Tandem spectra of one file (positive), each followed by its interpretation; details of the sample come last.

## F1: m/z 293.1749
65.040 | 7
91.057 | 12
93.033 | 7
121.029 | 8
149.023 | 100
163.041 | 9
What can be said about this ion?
C17H25O4+; most likely C17H24O4 as [M+H]+. No structure assigned. Likely class: Benzene and substituted derivatives. A better scan would help confirm this. RT 1918 s.
Annotated peaks: 121.029 C7H5O2+; 149.023 C8H5O3+
Ranked candidates for C17H24O4 [M+H]+: 0.08 2-nonoxycarbonylbenzoic acid, CCCCCCCCCOC(=O)c1ccccc1C(=O)O; 0.08 monoisononyl phthalate, CC(C)CCCCCCOC(=O)c1ccccc1C(=O)O; 0.84 none of these

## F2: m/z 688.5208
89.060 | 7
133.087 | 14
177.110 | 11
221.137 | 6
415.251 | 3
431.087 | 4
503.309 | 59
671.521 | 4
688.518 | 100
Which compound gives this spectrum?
C34H74NO12+; most likely C34H70O12 as [M+NH4]+. No structure assigned. A better scan would help confirm this. RT 1921 s.
Annotated peaks: 89.060 C4H9O2+; 503.309 C22H47O12+; 688.518 C34H74NO12+ (precursor)
Ranked candidates for C34H70O12 [M+NH4]+: 0.23 CCCCCCCCCCCCOCCOCCOCCOCCOCCOCCOCCOCCOCCOCCOCCO; 0.77 none of these

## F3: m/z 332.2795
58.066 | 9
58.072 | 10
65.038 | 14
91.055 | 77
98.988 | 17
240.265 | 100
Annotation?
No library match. No formula scored well. By mass alone: 91.055 C7H7+, 65.038 C5H5+. Possible markers: 91.055 (benzyl or tropylium). RT 1922 s.

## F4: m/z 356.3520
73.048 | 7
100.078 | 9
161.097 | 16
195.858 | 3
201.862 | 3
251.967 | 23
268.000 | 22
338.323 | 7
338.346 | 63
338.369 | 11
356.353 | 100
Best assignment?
Ion formula probably C22H46NO2+. RT 1923 s.

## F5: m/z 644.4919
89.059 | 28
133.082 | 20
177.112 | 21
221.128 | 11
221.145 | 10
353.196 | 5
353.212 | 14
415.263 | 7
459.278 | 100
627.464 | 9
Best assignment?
[M+NH4]+ of C32H66O11; a weak lead is CCCCCCCCCCCCOCCOCCOCCOCCOCCOCCOCCOCCOCCOCCO or something close to it. RT 1923 s.
Annotated peaks: 89.059 C4H9O2+; 177.112 C8H17O4+; 353.196 C19H29O6+; 459.278 C20H43O11+
Ranked candidates for C32H66O11 [M+NH4]+: 0.35 CCCCCCCCCCCCOCCOCCOCCOCCOCCOCCOCCOCCOCCOCCO; 0.03 CCCCCCCCCCC(C)OCCOCCOCCOCCOCCOCCOCCOCCOCCOCCO (in silico); 0.62 none of these

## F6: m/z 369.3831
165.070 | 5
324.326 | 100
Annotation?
C23H49N2O+; most likely C23H48N2O as [M+H]+. No structure assigned. RT 1925 s.
Annotated peaks: 324.326 C21H42NO+ (C2H7N lost)
Ranked candidates for C23H48N2O [M+H]+: 0.45 Stearamidopropyl dimethylamine, CCCCCCCCCCCCCCCCCC(=O)NCCCN(C)C; 0.07 N-[4-(dimethylamino)butyl]heptadecanamide, CCCCCCCCCCCCCCCCC(=O)NCCCCN(C)C; 0.05 N-[3-(dimethylamino)propyl]-16-methylheptadecanamide, CC(C)CCCCCCCCCCCCCCC(=O)NCCCN(C)C; 0.43 none of these

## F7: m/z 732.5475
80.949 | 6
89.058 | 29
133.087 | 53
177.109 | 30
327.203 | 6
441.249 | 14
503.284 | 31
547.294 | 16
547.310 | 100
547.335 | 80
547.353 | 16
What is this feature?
Ion formula probably C36H78NO13+. A better scan would help confirm this. RT 1925 s.

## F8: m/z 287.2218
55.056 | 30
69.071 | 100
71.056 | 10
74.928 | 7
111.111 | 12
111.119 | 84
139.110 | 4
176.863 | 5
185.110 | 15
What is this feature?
Ion formula probably C16H31O4+. This ion alone may not settle the call. Some main peaks are unassigned, so the spectrum may be mixed. RT 1929 s.

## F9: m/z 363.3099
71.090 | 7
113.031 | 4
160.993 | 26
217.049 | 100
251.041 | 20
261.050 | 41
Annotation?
Ion formula probably C20H43O5+. This ion alone may not settle the call. Some main peaks are unassigned, so the spectrum may be mixed. RT 1933 s.

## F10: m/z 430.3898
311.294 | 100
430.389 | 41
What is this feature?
Composition C25H52NO4+; not identified further. A better scan would help confirm this. RT 1939 s.
Annotated peaks: 311.294 C20H39O2+; 430.389 C25H52NO4+ (precursor)

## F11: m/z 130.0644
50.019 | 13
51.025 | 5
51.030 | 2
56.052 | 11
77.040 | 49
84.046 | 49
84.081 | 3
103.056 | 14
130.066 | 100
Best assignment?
Ion formula probably C9H8N+. A better scan would help confirm this. RT 1944 s.

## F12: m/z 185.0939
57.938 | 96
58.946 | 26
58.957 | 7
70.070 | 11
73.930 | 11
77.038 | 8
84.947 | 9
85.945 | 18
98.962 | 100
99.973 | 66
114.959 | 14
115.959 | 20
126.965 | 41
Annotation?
Reads as inorganic or metal-containing ion. RT 1946 s.

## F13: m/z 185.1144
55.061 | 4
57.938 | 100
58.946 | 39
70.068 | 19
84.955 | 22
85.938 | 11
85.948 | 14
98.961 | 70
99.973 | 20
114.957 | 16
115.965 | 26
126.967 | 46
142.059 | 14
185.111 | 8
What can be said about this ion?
Reads as inorganic or metal-containing ion. RT 1949 s.

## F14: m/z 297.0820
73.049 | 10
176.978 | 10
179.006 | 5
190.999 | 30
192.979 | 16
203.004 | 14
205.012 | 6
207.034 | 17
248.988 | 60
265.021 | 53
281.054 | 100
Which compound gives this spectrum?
Reads as siloxane background ion. RT 1949 s.

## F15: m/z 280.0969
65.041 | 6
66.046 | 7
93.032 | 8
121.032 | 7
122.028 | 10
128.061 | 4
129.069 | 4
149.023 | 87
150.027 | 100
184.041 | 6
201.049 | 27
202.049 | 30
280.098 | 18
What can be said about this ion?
Ion formula probably C17H14NO3+. RT 1951 s.

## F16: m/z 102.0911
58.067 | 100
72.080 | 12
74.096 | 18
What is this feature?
Ion formula probably C5H12NO+. This spectrum alone may not be enough to confirm it. Some main peaks are unassigned, so the spectrum may be mixed. RT 1954 s.

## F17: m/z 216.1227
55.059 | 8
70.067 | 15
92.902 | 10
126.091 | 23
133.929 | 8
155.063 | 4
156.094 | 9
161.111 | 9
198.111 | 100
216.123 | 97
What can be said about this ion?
Composition C10H18NO4+; not identified further. A better scan would help confirm this. RT 1954 s.

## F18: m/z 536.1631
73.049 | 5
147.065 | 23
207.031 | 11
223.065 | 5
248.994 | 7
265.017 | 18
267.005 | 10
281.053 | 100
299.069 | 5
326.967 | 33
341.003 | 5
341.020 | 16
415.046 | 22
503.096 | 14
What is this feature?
Reads as siloxane background ion. RT 1954 s.

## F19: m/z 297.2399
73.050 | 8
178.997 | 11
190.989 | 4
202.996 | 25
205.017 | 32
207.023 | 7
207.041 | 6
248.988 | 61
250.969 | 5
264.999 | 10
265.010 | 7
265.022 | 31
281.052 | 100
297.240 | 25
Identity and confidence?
Reads as siloxane background ion. RT 1955 s.

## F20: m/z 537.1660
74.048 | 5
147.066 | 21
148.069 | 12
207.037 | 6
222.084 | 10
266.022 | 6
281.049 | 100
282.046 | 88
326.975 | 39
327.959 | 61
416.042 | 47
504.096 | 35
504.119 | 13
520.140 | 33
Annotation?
Reads as siloxane background ion. RT 1955 s.

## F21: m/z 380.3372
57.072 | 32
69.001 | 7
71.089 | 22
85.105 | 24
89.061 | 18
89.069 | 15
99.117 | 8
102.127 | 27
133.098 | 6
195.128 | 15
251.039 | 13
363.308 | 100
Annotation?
Ion formula probably C20H46NO5+. RT 1958 s.

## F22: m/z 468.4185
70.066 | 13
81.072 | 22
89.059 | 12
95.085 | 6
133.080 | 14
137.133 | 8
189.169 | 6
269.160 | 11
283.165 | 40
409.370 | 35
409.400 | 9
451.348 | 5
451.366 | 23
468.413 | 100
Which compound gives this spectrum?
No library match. No formula scored well. By mass alone: 137.133 C10H17+, 89.059 C4H9O2+, 70.066 C4H8N+. Possible markers: 89.059 (polyethylene glycol unit), 70.066 (proline immonium). RT 1966 s.

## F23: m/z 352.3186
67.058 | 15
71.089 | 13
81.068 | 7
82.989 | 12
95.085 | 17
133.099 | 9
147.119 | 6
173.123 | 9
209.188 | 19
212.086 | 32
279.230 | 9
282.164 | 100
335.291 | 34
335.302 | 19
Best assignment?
Ion formula probably C22H42NO2+. A better scan would help confirm this. RT 1967 s.

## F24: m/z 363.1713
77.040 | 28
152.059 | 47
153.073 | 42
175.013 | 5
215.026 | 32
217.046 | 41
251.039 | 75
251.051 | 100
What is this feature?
[M+H]+ of C20H27O4P; best candidate, uncertain: 2-Ethylhexyl diphenyl phosphate, CCCCC(CC)COP(=O)(Oc1ccccc1)Oc1ccccc1. Some main peaks are unassigned, so the spectrum may be mixed. RT 1967 s.

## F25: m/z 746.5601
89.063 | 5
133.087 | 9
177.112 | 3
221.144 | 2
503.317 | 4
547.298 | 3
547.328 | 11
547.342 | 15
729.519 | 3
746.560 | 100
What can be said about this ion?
Ion formula probably C37H80NO13+. A better scan would help confirm this. RT 1980 s.

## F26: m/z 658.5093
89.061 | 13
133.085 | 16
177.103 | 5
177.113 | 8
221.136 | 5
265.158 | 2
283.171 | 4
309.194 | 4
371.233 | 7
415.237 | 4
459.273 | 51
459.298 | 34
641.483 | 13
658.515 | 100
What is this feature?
C33H72NO11+; most likely C33H68O11 as [M+NH4]+. No structure assigned. RT 1986 s.

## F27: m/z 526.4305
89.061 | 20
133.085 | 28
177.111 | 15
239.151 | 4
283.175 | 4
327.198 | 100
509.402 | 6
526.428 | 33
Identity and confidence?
Composition C27H60NO8+; not identified further. A better scan would help confirm this. Some main peaks are unassigned, so the spectrum may be mixed. RT 1991 s.

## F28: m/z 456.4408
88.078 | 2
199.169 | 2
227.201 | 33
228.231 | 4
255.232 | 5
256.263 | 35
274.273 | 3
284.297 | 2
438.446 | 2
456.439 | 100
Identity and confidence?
Ion formula probably C28H58NO3+. RT 1993 s.
Annotated peaks: 199.169 C12H23O2+; 227.201 C14H27O2+; 255.232 C16H31O2+; 256.263 C16H34NO+; 274.273 C16H36NO2+; 456.439 C28H58NO3+ (precursor)

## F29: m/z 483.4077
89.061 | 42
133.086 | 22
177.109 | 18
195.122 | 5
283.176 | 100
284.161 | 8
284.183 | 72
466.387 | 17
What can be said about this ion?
Ion formula probably C25H56NO7+. The selected precursor is its M+1 isotope peak. RT 1993 s.

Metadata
Source given for the study: vinegar
Instrument: Agilent 5977B,  TripleTOF5600
Material: commercial vinegar
Title: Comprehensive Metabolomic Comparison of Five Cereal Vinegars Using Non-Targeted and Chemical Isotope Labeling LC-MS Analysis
